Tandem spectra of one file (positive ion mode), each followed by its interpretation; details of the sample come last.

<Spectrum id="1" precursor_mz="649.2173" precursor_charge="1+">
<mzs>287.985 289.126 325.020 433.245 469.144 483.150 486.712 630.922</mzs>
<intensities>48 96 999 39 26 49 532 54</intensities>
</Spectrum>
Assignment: Best ion formula, uncertain: C24H41O20+. A better scan would help confirm this. It comes off at 784 s. CE 35.
Peak assignments: 325.020 C13H9O10+; 483.150 C22H27O12+ (loss of C2H14O8)

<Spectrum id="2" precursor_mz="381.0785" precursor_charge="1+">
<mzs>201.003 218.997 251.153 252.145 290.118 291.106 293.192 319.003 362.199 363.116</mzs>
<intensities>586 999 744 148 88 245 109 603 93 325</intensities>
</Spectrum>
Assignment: Best ion formula, uncertain: C12H22KO11+. This ion alone may not settle the call. Some main peaks are unassigned, so the spectrum may be mixed. It comes off at 874 s. CE 35.

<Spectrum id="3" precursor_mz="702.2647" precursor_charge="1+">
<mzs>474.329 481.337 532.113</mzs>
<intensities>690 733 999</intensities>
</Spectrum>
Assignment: Best ion formula, uncertain: C24H48NO22+. This ion alone may not settle the call. It comes off at 800 s. CE 35.

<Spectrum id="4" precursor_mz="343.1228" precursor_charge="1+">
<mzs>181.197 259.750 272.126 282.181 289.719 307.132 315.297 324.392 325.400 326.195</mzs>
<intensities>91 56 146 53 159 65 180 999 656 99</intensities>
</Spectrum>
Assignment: Composition C12H23O11+; not identified further. A better scan would help confirm this. Some main peaks are unassigned, so the spectrum may be mixed. It comes off at 803 s. CE 35.

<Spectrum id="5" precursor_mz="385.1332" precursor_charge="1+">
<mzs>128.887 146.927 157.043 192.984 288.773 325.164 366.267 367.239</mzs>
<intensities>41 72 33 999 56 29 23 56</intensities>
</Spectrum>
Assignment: Best ion formula, uncertain: C14H25O12+. This ion alone may not settle the call. It comes off at 809 s. CE 35.

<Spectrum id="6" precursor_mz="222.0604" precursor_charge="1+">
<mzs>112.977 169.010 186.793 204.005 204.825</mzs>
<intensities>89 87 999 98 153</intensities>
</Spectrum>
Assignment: Best ion formula, uncertain: C7H12NO7+. A better scan would help confirm this. Some main peaks are unassigned, so the spectrum may be mixed. It comes off at 855 s. CE 35.

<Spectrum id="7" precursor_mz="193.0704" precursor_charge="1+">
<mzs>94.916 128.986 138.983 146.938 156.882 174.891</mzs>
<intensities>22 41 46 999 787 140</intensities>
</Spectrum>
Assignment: Best ion formula, uncertain: C7H13O6+. A better scan would help confirm this. Some main peaks are unassigned, so the spectrum may be mixed. It comes off at 807 s. CE 35.

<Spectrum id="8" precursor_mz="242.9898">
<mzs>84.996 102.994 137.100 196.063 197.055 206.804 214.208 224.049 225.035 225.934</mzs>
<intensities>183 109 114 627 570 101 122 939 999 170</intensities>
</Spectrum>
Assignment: Best ion formula, uncertain: C7H8KO7+. This ion alone may not settle the call. Some main peaks are unassigned, so the spectrum may be mixed. It comes off at 854 s. CE 35.

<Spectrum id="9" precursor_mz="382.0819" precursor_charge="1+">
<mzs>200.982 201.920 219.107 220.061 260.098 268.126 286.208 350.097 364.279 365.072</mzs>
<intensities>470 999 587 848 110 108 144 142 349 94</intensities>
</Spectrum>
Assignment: Best ion formula, uncertain: C15H18NaO10+. What was isolated is the M+1 isotope of that ion. It comes off at 817 s. CE 35.

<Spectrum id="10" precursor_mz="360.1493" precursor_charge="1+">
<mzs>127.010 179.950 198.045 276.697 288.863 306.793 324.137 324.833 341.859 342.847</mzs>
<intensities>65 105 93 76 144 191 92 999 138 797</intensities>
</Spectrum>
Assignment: Best ion formula, uncertain: C12H26NO11+. This ion alone may not settle the call. Some main peaks are unassigned, so the spectrum may be mixed. It comes off at 785 s. CE 35.

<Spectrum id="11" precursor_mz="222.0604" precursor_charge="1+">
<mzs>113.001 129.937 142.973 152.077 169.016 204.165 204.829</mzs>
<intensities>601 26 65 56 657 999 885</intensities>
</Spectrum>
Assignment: Best ion formula, uncertain: C7H12NO7+. A better scan would help confirm this. Some main peaks are unassigned, so the spectrum may be mixed. It comes off at 876 s. CE 35.

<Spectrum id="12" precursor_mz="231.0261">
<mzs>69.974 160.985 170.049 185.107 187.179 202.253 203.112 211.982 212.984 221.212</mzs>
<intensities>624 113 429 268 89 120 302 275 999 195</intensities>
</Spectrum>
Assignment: Best ion formula, uncertain: C7H12KO6+. This ion alone may not settle the call. Some main peaks are unassigned, so the spectrum may be mixed. It comes off at 816 s. CE 35.

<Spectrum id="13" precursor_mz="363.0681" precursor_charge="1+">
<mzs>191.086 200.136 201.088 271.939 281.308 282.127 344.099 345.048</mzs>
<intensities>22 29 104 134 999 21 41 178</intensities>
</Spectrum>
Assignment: Best ion formula, uncertain: C15H16NaO9+. This ion alone may not settle the call. Some main peaks are unassigned, so the spectrum may be mixed. It comes off at 792 s. CE 35.

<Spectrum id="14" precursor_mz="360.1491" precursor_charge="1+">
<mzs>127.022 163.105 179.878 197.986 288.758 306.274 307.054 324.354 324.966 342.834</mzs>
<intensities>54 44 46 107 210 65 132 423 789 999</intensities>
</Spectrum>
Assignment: Best ion formula, uncertain: C12H26NO11+. A better scan would help confirm this. Some main peaks are unassigned, so the spectrum may be mixed. It comes off at 872 s. CE 35.

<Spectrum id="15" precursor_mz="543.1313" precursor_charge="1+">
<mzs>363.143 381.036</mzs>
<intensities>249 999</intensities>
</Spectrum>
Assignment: Composition C18H32KO16+; not identified further. This ion alone may not settle the call. Some main peaks are unassigned, so the spectrum may be mixed. It comes off at 793 s. CE 35.

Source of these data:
Listed for the study as a whole: Petroselinum crispum, blank sample
Mass spectrometer: LTQ-FT (Thermo Fisher Scientific)
This injection: treatment: greenhouse grown, 34S labeled; organism: Petroselinum crispum; tissue: shoot
Dataset: LC-MS analysis of parsley
